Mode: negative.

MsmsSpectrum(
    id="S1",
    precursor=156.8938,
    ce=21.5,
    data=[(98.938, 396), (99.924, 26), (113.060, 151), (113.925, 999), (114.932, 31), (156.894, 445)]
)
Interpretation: Reads as inorganic or metal-containing ion. The spectrum may be mixed. Observed at 168 s.

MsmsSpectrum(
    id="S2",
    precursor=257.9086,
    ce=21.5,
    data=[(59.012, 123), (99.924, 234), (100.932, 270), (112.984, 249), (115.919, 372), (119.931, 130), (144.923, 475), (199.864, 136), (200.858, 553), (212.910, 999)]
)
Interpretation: Reads as inorganic or metal-containing ion. Observed at 169 s.

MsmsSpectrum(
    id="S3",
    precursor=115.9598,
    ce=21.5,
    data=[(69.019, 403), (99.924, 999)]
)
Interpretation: Reads as inorganic or metal-containing ion. This scan alone may not settle the call. The spectrum may be mixed. Observed at 169 s.

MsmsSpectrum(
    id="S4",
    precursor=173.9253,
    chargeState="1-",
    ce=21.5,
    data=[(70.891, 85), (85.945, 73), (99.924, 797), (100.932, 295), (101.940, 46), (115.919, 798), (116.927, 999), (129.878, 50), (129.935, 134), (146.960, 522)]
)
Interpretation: Reads as inorganic or metal-containing ion. Observed at 167 s.

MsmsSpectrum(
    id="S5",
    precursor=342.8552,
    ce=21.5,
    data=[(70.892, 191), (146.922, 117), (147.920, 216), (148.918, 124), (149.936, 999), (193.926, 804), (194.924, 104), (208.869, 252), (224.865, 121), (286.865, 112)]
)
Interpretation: Reads as inorganic or metal-containing ion. Observed at 170 s.

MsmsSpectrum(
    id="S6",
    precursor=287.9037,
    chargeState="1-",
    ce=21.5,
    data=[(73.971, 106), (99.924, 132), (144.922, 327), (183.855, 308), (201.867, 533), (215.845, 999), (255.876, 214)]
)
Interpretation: Reads as inorganic or metal-containing ion. Observed at 168 s.

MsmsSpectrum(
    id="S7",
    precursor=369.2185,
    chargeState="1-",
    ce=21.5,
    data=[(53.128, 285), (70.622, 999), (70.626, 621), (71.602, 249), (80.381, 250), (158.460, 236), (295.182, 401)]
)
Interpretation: Ion formula probably C22H29N2O3-. This scan alone may not settle the call. Some main peaks are unassigned, so the spectrum may be mixed. Observed at 170 s.

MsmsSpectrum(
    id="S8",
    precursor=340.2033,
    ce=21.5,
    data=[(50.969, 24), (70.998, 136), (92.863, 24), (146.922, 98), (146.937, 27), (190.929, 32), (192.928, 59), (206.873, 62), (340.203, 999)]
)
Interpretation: Ion formula probably C19H31O3S-. What was isolated is the M+1 isotope of that ion. Observed at 168 s.

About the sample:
Source: Solanum lycopersicum
Acquired on: Thermo Q Exactive Plus Orbitrap
This injection: treatment: control (no waterlogging); extract: isopropanol/chloroform/methanol lipid extraction; strain: Moneymaker; material: roots; method: C30 reversed phase, negative mode
Dataset: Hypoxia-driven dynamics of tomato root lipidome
